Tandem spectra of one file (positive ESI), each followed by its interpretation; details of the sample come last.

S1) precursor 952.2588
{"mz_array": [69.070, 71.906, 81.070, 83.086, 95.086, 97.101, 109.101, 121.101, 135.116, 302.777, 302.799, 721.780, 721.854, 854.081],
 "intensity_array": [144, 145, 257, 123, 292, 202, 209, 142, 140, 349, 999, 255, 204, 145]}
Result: No annotation. RT 22.0 min. Energy setting: 30.

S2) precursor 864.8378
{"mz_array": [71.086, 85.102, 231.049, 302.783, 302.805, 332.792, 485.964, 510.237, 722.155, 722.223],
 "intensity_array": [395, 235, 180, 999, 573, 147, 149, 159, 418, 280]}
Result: Unknown. RT 21.9 min. Energy setting: 30.

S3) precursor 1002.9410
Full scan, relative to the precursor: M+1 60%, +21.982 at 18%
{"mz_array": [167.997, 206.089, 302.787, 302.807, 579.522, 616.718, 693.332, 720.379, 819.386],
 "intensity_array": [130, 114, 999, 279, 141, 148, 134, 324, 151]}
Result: Best ion formula, uncertain: C64H124NO6+. Much of the strong signal is not assigned to this ion. RT 22.0 min. Energy setting: 30.

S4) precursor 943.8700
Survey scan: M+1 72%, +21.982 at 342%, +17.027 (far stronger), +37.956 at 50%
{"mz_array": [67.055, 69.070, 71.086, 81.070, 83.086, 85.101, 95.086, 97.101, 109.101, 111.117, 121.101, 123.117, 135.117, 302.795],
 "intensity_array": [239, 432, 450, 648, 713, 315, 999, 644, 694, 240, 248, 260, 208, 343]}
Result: Unknown. RT 22.0 min. Energy setting: 30.

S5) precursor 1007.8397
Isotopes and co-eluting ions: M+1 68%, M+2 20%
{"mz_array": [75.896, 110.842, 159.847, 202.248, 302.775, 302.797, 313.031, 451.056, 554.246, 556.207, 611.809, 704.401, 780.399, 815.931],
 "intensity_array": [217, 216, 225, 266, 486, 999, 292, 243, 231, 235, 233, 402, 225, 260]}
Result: Best ion formula, uncertain: C63H116KO6+. Another ion of the same compound would help confirm this. Much of the strong signal is not assigned to this ion. RT 21.9 min. Energy setting: 30.

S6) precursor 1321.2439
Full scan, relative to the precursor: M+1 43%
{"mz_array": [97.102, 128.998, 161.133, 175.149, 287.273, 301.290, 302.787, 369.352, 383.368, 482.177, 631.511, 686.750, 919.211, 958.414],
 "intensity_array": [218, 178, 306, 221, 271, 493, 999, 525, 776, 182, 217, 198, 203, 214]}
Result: Not annotated. RT 22.0 min. Energy setting: 30.

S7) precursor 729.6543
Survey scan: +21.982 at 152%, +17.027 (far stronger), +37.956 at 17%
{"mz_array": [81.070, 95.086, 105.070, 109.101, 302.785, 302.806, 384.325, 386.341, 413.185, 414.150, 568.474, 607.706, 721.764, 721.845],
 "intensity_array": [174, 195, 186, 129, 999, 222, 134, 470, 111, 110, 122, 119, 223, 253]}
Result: Best ion formula, uncertain: C51H85O2+. Another ion of the same compound would help confirm this. Much of the strong signal is not assigned to this ion. RT 21.9 min. Energy setting: 30.

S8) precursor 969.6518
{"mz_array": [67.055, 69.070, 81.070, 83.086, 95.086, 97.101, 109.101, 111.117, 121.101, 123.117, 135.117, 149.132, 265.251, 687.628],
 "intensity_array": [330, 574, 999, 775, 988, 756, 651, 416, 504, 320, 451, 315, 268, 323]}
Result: Not annotated. The spectrum may be mixed. RT 21.9 min. Energy setting: 30.

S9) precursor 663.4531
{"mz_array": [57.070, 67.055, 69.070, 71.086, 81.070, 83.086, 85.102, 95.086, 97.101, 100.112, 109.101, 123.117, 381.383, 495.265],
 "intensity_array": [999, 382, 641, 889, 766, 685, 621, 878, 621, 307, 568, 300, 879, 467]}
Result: Best ion formula, uncertain: C42H64O4P+. This spectrum alone may not be enough to confirm it. The spectrum may be mixed. RT 22.0 min. Energy setting: 30.
Peak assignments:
  123.117: C9H15+
  109.101: C8H13+
  97.101: C7H13+
  95.086: C7H11+
  85.102: C6H13+
  83.086: C6H11+
  81.070: C6H9+
  71.086: C5H11+
  69.070: C5H9+
  67.055: C5H7+
  57.070: C4H9+
Candidates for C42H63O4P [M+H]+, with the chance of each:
  Tris(2,4-di-tert-butylphenyl)phosphate, CC(C)(C)c1ccc(OP(=O)(Oc2ccc(C(C)(C)C)cc2C(C)(C)C)Oc2ccc(C(C)(C)C)cc2C(C)(C)C)c(C(C)(C)C)c1: 0.22
  tris(3,4-ditert-butylphenyl) phosphate, CC(C)(C)c1ccc(OP(=O)(Oc2ccc(C(C)(C)C)c(C(C)(C)C)c2)Oc2ccc(C(C)(C)C)c(C(C)(C)C)c2)cc1C(C)(C)C: 0.03
  none of these: 0.75

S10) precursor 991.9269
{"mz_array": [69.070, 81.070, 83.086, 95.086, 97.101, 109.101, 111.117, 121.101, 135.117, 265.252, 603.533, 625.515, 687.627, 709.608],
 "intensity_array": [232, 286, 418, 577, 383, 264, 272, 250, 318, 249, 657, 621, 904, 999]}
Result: No annotation. The spectrum may be mixed. RT 21.9 min. Energy setting: 30.

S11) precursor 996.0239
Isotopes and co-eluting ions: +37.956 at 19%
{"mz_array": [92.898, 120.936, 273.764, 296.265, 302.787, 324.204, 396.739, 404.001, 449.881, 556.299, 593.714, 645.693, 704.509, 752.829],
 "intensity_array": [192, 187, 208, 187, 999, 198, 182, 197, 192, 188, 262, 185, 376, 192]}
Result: No annotation. RT 21.9 min. Energy setting: 30.

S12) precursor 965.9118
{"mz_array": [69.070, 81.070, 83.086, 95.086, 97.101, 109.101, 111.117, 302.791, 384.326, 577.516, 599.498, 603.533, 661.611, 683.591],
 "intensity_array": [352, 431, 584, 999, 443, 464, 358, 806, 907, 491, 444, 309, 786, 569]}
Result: Unknown. The spectrum may be mixed. RT 22.0 min. Energy setting: 30.

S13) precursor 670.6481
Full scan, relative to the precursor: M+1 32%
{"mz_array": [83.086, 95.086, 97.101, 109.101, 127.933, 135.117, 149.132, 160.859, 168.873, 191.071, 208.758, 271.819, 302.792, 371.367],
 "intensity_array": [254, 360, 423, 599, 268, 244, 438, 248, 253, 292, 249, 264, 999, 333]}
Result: Unknown. RT 22.0 min. Energy setting: 30.

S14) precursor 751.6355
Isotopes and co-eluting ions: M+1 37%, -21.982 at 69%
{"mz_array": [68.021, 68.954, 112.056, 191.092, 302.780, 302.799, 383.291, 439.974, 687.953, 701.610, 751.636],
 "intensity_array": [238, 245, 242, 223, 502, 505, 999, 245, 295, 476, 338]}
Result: The ion is C51H84NaO2+. Another ion of the same compound would help confirm this. Much of the strong signal is not assigned to this ion. RT 21.9 min. Energy setting: 30.

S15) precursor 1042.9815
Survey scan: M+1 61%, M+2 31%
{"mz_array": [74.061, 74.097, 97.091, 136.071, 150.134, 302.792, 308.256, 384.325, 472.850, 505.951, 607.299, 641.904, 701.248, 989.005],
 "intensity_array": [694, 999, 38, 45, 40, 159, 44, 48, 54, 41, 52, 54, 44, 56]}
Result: Unassigned. RT 21.9 min. Energy setting: 30.

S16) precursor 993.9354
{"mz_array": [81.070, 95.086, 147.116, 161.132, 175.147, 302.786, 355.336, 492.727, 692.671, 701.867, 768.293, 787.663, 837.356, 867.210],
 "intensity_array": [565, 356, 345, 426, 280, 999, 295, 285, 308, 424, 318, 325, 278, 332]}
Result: No confident match or formula. RT 21.9 min. Energy setting: 30.

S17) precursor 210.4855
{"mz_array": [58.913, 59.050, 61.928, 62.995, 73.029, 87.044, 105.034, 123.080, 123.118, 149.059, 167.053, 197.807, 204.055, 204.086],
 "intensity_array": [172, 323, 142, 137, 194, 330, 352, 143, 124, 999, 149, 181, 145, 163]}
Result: No annotation. The spectrum may be mixed. RT 22.0 min. Energy setting: 30.

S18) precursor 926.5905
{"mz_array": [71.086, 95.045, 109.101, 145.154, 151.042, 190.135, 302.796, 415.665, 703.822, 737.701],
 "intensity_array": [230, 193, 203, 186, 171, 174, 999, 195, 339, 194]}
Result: Unknown. RT 22.0 min. Energy setting: 30.

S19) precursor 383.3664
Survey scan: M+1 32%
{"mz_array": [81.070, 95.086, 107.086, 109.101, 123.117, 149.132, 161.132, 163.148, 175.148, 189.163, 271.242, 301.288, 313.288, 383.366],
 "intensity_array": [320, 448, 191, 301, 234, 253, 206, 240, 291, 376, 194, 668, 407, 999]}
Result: The ion is C28H47+. Class: Steroids and steroid derivatives. RT 22.0 min. Energy setting: 30.
Peak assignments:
  383.366: C28H47+ precursor
  271.242: C20H31+
  189.163: C14H21+
  175.148: C13H19+
  163.148: C12H19+
  161.132: C12H17+
  149.132: C11H17+
  123.117: C9H15+
  109.101: C8H13+
  107.086: C8H11+
  95.086: C7H11+
  81.070: C6H9+

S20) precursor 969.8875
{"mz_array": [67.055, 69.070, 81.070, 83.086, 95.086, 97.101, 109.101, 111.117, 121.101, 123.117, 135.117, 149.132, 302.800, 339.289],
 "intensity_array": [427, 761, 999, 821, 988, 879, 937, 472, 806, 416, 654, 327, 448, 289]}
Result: No annotation. The spectrum may be mixed. RT 22.0 min. Energy setting: 30.

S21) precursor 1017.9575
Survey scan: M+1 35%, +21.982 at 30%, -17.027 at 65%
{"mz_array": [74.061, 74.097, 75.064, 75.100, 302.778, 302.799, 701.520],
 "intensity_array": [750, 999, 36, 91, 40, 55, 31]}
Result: Not annotated. RT 22.0 min. Energy setting: 30.

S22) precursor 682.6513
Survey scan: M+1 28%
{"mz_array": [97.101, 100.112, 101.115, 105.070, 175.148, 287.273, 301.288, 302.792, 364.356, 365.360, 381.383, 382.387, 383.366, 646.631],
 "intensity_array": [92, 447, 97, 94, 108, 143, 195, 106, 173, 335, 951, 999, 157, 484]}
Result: Unassigned. RT 22.0 min. Energy setting: 30.

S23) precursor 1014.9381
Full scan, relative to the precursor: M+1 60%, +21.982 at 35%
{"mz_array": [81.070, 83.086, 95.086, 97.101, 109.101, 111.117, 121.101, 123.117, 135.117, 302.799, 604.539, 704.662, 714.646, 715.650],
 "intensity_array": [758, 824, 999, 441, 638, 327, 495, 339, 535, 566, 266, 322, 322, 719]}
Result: Unknown. RT 21.9 min. Energy setting: 30.

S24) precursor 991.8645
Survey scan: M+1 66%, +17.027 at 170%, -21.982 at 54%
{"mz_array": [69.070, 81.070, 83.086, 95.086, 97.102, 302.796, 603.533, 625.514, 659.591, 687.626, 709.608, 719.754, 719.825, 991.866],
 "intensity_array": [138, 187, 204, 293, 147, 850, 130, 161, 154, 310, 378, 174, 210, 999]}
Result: The ion is C63H116NaO6+. Another ion of the same compound would help confirm this. RT 21.9 min. Energy setting: 30.

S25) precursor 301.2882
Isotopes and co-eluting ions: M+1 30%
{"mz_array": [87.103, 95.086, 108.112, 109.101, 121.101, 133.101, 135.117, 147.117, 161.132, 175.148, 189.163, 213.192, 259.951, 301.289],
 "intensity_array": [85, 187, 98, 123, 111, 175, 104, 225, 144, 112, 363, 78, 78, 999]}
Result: Unassigned. RT 21.9 min. Energy setting: 30.

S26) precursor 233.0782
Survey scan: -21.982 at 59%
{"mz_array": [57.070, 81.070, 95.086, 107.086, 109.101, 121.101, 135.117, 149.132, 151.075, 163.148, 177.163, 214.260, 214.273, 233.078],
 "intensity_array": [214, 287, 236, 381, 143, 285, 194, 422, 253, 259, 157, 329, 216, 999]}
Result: Best ion formula, uncertain: C11H14NaO4+. This spectrum alone may not be enough to confirm it. RT 21.9 min. Energy setting: 30.
Peak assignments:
  233.078: C11H14NaO4+ precursor
  151.075: C9H11O2+ (C2H3NaO2 lost)
  121.101: C9H13+
  109.101: C8H13+
  107.086: C8H11+
  95.086: C7H11+
  81.070: C6H9+
  57.070: C4H9+

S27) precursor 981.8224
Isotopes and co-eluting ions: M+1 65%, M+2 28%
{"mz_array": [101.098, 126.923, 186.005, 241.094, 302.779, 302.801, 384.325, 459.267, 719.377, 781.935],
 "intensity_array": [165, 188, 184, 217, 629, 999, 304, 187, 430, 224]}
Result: The ion is C61H114KO6+. Another ion of the same compound would help confirm this. Much of the strong signal is not assigned to this ion. RT 22.0 min. Energy setting: 30.

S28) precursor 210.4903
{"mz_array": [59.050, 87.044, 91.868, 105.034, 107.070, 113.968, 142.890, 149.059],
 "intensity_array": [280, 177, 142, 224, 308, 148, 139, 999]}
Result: No annotation. The spectrum may be mixed. RT 22.0 min. Energy setting: 30.

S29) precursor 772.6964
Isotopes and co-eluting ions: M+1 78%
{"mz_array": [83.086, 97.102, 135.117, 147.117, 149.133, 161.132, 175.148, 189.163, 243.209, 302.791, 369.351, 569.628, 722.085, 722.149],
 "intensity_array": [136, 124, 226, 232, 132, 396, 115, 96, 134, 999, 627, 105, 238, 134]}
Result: Best ion formula, uncertain: C53H90NO2+. RT 21.9 min. Energy setting: 30.
Peak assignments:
  369.351: C27H45+
  175.148: C13H19+
  161.132: C12H17+
  149.133: C11H17+
  147.117: C11H15+
  135.117: C10H15+
  97.102: C7H13+
  83.086: C6H11+

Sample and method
Mass spectrometer: Thermo Q Exactive HF-X Orbitrap
Study design: Hep3B liver cells expressing wild type or I148M mutant PNPLA3 were grown with or without oleic acid to study effects on the cellular lipidome. The design crosses genotype with oleic acid supplementation, with three biological replicates and technical injections each.
Method: data-dependent MS2, positive mode
Run type: pooled QC
Sample: material: Hep3B Cells; chromatography: Reversed phase; Thermo Accucore C30 (150 x 2.1mm,2.6um)
Data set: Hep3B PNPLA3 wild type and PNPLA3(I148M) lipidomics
